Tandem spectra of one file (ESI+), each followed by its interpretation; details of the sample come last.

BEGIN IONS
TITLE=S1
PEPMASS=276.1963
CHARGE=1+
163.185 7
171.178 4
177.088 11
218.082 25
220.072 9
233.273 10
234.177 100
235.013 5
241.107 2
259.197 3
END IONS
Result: Best ion formula, uncertain: C17H26NO2+. This scan alone may not settle the call. Much of the strong signal is not assigned to this ion. tR 1.4 min.

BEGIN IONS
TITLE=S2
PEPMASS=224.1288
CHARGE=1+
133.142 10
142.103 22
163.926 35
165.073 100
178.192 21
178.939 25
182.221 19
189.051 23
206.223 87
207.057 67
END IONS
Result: Best ion formula, uncertain: C12H18NO3+. This scan alone may not settle the call. Much of the strong signal is not assigned to this ion. tR 2.0 min.

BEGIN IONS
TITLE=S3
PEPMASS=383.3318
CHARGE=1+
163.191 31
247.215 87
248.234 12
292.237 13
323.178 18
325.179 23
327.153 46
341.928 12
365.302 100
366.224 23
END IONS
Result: Best ion formula, uncertain: C27H43O+. This scan alone may not settle the call. Much of the strong signal is not assigned to this ion. tR 1.9 min.

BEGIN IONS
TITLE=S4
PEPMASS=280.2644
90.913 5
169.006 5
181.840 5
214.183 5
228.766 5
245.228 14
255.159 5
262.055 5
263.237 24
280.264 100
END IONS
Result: Ion formula C18H34NO+; adduct and structure open. tR 1.0 min.

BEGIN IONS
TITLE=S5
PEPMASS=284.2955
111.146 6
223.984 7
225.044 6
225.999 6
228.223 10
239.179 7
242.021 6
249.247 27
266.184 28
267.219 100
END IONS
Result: Best ion formula, uncertain: C18H38NO+. Much of the strong signal is not assigned to this ion. tR 2.0 min.

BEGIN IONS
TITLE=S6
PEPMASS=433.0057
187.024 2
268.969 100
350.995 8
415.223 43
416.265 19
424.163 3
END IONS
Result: Reads as salt cluster ion (C10H15O10Na6+). This scan alone may not settle the call. Estimated probability 0.85. tR 2.5 min.

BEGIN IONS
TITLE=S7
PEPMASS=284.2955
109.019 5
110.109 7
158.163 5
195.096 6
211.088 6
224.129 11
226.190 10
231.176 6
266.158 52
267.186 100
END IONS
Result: Best ion formula, uncertain: C18H38NO+. Much of the strong signal is not assigned to this ion. tR 0.8 min.

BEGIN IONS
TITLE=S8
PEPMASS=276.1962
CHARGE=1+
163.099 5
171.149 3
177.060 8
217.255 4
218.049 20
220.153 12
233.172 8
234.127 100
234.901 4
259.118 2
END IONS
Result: Best ion formula, uncertain: C17H26NO2+. Much of the strong signal is not assigned to this ion. tR 0.8 min.

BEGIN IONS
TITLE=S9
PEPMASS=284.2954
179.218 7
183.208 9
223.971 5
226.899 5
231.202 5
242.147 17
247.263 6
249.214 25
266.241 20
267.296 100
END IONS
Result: Best ion formula, uncertain: C18H38NO+. Much of the strong signal is not assigned to this ion. tR 1.5 min.

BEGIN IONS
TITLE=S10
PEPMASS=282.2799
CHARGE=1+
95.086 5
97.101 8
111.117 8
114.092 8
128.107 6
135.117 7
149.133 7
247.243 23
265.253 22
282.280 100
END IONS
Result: Tentatively the lipid FA 18:1 amide (C18H35NO, [M+H]+). Estimated probability 0.61. tR 0.9 min.
Annotated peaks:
- 95.086: C7H11+
- 97.101: C7H13+
- 111.117: C8H15+
- 114.092: C6H12NO+
- 128.107: C7H14NO+
- 135.117: C10H15+
- 149.133: C11H17+
- 247.243: C18H31+ (loss of H2O + NH3)
- 265.253: C18H33O+ (loss of NH3)
- 282.280: C18H36NO+ (precursor)

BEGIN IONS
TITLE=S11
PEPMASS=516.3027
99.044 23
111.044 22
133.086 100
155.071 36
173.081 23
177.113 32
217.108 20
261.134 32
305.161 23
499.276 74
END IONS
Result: Likely formula C22H42O12 ([M+NH4]+, ion C22H46NO12+). Estimated probability 0.80. tR 2.3 min.
Annotated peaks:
- 99.044: C5H7O2+
- 111.044: C6H7O2+
- 133.086: C6H13O3+
- 155.071: C8H11O3+
- 173.081: C8H13O4+
- 177.113: C8H17O4+
- 217.108: C10H17O5+
- 261.134: C12H21O6+
- 499.276: C22H43O12+ (loss of NH3)
Ranked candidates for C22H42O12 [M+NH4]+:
- OCCOCCOCCOCCOC1COC2C(OCCOCCOCCOCCO)COC12 (0.11)
- O=C(CCCCC(=O)OCCOCCOCCOCCO)OCCOCCOCCOCCO (0.05)
- not listed (0.84)

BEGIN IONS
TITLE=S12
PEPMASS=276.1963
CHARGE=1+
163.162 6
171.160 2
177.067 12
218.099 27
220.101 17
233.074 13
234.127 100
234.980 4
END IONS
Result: Best ion formula, uncertain: C17H26NO2+. Much of the strong signal is not assigned to this ion. tR 2.1 min.

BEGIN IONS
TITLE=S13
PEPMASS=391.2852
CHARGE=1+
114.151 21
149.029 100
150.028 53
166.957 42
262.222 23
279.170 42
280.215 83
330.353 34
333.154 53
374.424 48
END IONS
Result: Best ion formula, uncertain: C24H39O4+. This scan alone may not settle the call. Much of the strong signal is not assigned to this ion. tR 0.8 min.

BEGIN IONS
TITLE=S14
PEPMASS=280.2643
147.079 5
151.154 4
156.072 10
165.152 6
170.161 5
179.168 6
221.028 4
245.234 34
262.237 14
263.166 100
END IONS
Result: Ion formula C18H34NO+; adduct and structure open. This scan alone may not settle the call. Much of the strong signal is not assigned to this ion. tR 0.7 min.

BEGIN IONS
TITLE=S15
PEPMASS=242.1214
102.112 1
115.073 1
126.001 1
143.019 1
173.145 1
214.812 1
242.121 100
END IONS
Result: Best ion formula, uncertain: C12H20NO2S+. This scan alone may not settle the call. tR 2.1 min.

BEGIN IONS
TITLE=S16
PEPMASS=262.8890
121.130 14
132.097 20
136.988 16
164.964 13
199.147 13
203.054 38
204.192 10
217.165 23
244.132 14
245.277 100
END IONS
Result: Likely inorganic or metal-containing ion. This scan alone may not settle the call. Estimated probability 0.78. tR 1.0 min.

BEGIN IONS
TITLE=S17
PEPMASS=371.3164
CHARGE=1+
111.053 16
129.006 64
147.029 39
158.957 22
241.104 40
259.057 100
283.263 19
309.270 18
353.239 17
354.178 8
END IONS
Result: Best ion formula, uncertain: C22H43O4+. This scan alone may not settle the call. Much of the strong signal is not assigned to this ion. tR 0.5 min.

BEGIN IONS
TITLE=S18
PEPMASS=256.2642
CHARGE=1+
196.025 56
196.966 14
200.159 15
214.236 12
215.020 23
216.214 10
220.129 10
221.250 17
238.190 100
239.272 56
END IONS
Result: Best ion formula, uncertain: C16H34NO+. This scan alone may not settle the call. Much of the strong signal is not assigned to this ion. tR 1.7 min.

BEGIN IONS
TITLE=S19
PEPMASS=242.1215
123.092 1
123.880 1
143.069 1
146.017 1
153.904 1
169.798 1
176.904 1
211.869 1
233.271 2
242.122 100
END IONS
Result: Best ion formula, uncertain: C12H20NO2S+. This scan alone may not settle the call. tR 1.5 min.

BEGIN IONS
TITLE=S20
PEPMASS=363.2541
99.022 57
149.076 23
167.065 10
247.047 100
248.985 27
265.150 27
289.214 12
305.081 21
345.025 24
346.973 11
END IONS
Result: Best ion formula, uncertain: C22H35O4+. This scan alone may not settle the call. Much of the strong signal is not assigned to this ion. tR 1.1 min.

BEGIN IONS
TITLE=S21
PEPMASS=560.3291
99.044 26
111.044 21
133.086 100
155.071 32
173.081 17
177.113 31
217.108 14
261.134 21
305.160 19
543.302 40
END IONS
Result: Likely formula C24H46O13 ([M+NH4]+, ion C24H50NO13+). Estimated probability 0.81. tR 2.3 min.
Annotated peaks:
- 99.044: C5H7O2+
- 111.044: C6H7O2+
- 133.086: C6H13O3+
- 155.071: C8H11O3+
- 173.081: C8H13O4+
- 177.113: C8H17O4+
- 217.108: C10H17O5+
- 261.134: C12H21O6+
- 305.160: C14H25O7+
- 543.302: C24H47O13+ (loss of NH3)

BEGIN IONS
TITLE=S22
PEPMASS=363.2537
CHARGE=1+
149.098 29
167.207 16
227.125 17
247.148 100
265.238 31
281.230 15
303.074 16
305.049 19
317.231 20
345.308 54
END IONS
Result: Best ion formula, uncertain: C22H35O4+. Much of the strong signal is not assigned to this ion. tR 1.4 min.

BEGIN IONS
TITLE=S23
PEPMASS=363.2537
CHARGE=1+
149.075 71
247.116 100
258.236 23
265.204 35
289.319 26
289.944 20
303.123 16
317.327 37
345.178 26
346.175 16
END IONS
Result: Best ion formula, uncertain: C22H35O4+. Much of the strong signal is not assigned to this ion. tR 1.9 min.

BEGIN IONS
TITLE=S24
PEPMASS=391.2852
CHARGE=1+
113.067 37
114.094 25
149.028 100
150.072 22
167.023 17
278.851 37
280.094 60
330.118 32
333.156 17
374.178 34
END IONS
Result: Best ion formula, uncertain: C24H39O4+. This scan alone may not settle the call. Much of the strong signal is not assigned to this ion. tR 1.9 min.

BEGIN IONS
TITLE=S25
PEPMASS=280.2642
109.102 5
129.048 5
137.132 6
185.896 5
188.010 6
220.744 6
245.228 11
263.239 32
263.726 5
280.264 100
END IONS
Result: Ion formula C18H34NO+; adduct and structure open. tR 1.6 min.

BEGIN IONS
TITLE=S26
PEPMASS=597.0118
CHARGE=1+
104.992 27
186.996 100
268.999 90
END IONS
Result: Reads as salt cluster ion (C14H21O14Na8+). Estimated probability 0.94. tR 2.6 min.

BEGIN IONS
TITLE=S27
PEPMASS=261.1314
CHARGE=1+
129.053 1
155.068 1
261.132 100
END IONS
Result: Best ion formula, uncertain: C10H22NaO6+. Estimated probability 0.81. tR 2.6 min.
Annotated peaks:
- 129.053: C4H10NaO3+
- 155.068: C6H12NaO3+
- 261.132: C10H22NaO6+ (precursor)

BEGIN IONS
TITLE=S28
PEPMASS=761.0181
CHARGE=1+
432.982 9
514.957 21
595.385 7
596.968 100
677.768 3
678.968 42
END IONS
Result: Reads as salt cluster ion (C18H27O18Na10+). This scan alone may not settle the call. Estimated probability 0.84. tR 2.6 min.

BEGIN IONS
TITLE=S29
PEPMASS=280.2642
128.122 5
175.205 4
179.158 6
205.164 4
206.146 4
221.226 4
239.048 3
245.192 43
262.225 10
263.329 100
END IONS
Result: Ion formula C18H34NO+; adduct and structure open. This scan alone may not settle the call. Much of the strong signal is not assigned to this ion. tR 2.0 min.

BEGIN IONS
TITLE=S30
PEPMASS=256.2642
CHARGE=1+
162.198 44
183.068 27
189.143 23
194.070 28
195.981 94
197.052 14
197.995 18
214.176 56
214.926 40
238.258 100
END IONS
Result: Best ion formula, uncertain: C16H34NO+. This scan alone may not settle the call. Much of the strong signal is not assigned to this ion. tR 2.0 min.

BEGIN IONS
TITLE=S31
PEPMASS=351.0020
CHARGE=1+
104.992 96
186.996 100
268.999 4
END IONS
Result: Reads as salt cluster ion (C8H12O8Na5+). Estimated probability 0.97. tR 2.6 min.

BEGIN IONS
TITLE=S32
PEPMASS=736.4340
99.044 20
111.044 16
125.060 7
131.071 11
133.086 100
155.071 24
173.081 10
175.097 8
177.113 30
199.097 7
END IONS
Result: Best ion formula, uncertain: C32H66NO17+. Estimated probability 0.57. tR 2.4 min.
Annotated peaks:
- 99.044: C5H7O2+
- 111.044: C6H7O2+
- 125.060: C7H9O2+
- 131.071: C6H11O3+
- 133.086: C6H13O3+
- 155.071: C8H11O3+
- 173.081: C8H13O4+
- 175.097: C8H15O4+
- 177.113: C8H17O4+
- 199.097: C10H15O4+

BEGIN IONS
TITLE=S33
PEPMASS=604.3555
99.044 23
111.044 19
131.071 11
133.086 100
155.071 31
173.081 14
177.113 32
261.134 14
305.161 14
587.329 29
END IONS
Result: Likely formula C26H50O14 ([M+NH4]+, ion C26H54NO14+). Estimated probability 0.78. tR 2.3 min.
Annotated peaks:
- 99.044: C5H7O2+
- 111.044: C6H7O2+
- 131.071: C6H11O3+
- 133.086: C6H13O3+
- 155.071: C8H11O3+
- 173.081: C8H13O4+
- 177.113: C8H17O4+
- 261.134: C12H21O6+
- 305.161: C14H25O7+
- 587.329: C26H51O14+ (loss of NH3)

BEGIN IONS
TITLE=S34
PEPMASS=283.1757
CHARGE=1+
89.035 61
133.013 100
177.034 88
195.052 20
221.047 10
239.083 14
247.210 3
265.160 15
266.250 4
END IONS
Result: Ion formula C12H27O7+; adduct and structure open. This scan alone may not settle the call. Much of the strong signal is not assigned to this ion. tR 2.4 min.

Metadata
Organism or sample type: Homo sapiens
Instrument: LTQ Orbitrap Velos
Study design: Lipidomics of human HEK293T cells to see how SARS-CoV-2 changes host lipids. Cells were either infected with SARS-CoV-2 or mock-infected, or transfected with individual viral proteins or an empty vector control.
Strain: HEK293T-ACE2
Material: cells
Treatment: mock infection
Title: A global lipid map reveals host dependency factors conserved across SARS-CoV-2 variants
